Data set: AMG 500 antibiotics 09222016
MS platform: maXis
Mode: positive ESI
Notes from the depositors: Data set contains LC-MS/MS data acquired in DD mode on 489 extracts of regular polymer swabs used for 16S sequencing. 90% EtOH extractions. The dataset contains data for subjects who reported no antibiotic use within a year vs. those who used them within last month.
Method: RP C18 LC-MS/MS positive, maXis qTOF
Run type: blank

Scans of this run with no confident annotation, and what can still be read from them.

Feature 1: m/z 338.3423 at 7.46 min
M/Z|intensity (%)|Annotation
79.0527|3.77|
83.0858|17.35|C6H11+
85.0996|3.38|
86.0600|6.49|C4H8NO+
93.0678|3.81|
95.0865|7.93|C7H11+
97.1013|10.19|C7H13+
100.0761|4.47|C5H10NO+
107.0850|3.46|C8H11+
109.1057|3.23|
111.1171|10.38|C8H15+
114.0905|8.44|C6H12NO+
121.1003|9.06|C9H13+
125.1331|5.95|C9H17+
128.1069|4.90|C7H14NO+
135.1152|6.41|
149.1323|6.46|C11H17+
153.1281|4.20|C10H17O+
177.1614|5.41|
184.1714|3.42|
226.2174|5.33|C14H28NO+
240.2302|4.24|
282.2745|3.23|
296.2859|3.70|
303.3040|13.96|C22H39+ loss of H2O + NH3
321.3158|16.61|C22H41O+ loss of NH3
322.3184|8.71|
338.3416|100.00|C22H44NO+ (precursor)
-> A weak lead: FA 22:1 amide, C22H43NO, [M+H]+.

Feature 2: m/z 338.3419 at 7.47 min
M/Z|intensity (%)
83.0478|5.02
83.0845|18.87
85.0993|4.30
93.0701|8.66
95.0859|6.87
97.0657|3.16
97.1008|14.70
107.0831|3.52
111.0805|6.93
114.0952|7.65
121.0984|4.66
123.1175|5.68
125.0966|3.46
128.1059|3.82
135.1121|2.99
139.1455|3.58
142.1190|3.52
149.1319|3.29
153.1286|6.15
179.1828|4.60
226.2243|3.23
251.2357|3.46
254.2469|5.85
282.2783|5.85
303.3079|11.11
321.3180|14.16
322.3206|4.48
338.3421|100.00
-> Probably FA 22:1 amide, C22H43NO, as [M+H]+.

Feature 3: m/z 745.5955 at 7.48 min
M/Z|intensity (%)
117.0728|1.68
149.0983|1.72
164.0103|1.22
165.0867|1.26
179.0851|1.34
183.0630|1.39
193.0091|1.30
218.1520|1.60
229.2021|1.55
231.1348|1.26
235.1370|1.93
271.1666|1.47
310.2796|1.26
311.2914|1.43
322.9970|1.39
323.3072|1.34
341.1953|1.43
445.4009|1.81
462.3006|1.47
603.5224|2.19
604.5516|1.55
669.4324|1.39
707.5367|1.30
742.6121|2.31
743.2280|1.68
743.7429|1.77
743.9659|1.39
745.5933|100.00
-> Ion formula probably C44H82NaO7+. Another ion of the same compound would help confirm this.

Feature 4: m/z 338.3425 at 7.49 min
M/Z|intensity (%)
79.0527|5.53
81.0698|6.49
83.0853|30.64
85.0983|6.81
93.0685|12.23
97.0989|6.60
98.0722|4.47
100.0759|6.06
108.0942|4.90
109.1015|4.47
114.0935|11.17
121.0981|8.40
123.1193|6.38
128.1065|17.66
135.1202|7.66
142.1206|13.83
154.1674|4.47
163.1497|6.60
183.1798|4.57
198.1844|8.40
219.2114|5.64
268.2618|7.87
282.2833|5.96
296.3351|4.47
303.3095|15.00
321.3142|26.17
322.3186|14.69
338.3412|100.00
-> A weak lead: FA 22:1 amide, C22H43NO, [M+H]+.

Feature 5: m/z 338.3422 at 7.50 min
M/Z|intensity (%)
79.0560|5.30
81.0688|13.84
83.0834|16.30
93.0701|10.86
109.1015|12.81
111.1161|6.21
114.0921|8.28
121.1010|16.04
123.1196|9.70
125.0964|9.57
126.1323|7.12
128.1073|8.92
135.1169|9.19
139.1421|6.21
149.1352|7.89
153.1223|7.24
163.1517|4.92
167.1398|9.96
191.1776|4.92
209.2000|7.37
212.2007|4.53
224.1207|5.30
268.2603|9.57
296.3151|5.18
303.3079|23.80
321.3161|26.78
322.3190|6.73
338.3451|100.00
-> Losses from the precursor: NH3 to 321.3161.

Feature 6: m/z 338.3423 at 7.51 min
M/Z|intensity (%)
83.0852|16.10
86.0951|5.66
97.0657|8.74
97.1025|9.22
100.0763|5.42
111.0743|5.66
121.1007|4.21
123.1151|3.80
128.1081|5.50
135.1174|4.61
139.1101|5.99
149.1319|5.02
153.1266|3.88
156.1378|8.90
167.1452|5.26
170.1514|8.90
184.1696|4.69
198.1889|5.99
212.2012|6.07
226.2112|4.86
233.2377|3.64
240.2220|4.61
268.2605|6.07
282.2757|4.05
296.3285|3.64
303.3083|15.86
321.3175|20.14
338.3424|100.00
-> Ion formula probably C22H44NO+. A better scan would help confirm this.

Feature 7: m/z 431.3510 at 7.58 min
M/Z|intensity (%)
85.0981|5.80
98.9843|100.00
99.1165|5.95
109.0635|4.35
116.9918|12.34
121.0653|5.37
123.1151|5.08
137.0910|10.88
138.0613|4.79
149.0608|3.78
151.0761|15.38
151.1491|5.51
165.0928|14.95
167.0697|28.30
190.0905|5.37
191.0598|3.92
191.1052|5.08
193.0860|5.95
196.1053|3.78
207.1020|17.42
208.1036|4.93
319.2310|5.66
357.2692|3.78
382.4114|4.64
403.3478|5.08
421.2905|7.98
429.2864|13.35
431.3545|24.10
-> Ion formula probably C28H47O3+. A better scan would help confirm this. Much of the strong signal is not assigned to this ion.

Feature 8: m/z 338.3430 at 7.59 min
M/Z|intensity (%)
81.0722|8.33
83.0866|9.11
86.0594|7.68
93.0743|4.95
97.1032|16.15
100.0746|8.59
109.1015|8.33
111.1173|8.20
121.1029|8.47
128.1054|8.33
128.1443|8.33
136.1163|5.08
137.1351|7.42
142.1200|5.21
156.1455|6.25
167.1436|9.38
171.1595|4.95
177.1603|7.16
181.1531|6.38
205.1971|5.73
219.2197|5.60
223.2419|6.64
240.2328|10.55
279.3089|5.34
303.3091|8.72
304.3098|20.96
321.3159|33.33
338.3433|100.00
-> Probably FA 22:1 amide, C22H43NO, as [M+H]+.

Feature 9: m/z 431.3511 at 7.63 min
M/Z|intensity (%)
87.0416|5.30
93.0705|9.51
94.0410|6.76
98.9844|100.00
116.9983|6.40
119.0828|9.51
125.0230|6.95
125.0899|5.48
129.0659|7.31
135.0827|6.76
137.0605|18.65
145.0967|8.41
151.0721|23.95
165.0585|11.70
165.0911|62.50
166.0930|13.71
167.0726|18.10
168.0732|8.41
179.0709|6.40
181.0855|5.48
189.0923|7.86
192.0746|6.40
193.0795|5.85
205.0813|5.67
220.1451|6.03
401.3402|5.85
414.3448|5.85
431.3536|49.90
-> Ion formula probably C28H47O3+. A better scan would help confirm this. Much of the strong signal is not assigned to this ion.

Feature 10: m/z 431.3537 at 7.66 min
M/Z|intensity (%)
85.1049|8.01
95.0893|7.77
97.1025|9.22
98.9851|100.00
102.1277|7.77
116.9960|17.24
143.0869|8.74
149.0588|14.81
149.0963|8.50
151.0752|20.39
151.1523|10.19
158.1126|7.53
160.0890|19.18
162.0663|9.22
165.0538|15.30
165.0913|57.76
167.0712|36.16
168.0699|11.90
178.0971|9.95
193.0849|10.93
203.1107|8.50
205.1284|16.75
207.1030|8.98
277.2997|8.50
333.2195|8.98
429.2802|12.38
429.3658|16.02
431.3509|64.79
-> Ion formula probably C28H47O3+. A better scan would help confirm this.

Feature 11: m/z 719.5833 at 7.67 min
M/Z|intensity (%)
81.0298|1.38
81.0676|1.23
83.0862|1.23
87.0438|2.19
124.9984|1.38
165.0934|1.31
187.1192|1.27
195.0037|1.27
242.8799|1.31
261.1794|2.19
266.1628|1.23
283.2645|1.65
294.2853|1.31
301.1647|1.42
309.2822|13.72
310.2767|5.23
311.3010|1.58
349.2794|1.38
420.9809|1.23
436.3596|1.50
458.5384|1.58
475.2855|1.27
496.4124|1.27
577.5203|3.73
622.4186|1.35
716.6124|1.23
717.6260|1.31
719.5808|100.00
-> Not annotated.

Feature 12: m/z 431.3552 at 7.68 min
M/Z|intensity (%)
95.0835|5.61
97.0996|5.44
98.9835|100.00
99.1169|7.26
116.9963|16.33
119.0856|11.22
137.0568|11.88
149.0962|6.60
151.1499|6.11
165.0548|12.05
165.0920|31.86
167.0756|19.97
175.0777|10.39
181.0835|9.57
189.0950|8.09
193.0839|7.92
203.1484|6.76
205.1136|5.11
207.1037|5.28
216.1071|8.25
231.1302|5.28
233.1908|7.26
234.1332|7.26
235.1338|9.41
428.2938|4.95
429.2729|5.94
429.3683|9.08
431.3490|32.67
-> Ion formula probably C28H47O3+. A better scan would help confirm this. Much of the strong signal is not assigned to this ion.

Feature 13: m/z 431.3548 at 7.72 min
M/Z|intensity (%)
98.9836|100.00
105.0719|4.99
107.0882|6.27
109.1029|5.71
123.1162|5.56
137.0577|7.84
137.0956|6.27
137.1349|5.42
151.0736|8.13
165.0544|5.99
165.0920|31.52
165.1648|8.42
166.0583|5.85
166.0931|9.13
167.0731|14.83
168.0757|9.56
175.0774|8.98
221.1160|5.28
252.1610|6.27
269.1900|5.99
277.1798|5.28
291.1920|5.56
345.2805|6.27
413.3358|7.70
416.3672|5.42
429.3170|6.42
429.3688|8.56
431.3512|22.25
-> Ion formula probably C28H47O3+. A better scan would help confirm this. Much of the strong signal is not assigned to this ion.

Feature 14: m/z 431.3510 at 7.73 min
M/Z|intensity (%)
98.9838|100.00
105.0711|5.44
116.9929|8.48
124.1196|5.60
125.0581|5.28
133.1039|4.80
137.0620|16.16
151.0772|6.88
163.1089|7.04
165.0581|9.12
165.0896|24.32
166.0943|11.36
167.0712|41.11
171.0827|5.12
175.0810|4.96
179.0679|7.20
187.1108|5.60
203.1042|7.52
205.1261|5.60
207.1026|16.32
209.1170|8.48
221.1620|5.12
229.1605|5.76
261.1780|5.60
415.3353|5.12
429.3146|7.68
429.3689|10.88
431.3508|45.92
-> Ion formula probably C28H47O3+. Much of the strong signal is not assigned to this ion.

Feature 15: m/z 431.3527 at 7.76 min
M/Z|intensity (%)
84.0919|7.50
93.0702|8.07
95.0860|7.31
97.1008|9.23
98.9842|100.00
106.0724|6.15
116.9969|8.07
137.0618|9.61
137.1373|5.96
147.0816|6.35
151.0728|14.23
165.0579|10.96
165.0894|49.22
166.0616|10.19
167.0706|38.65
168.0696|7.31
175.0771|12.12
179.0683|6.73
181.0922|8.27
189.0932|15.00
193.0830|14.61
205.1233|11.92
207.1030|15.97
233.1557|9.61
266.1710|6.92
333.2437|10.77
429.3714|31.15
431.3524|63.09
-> Ion formula probably C28H47O3+. A better scan would help confirm this.
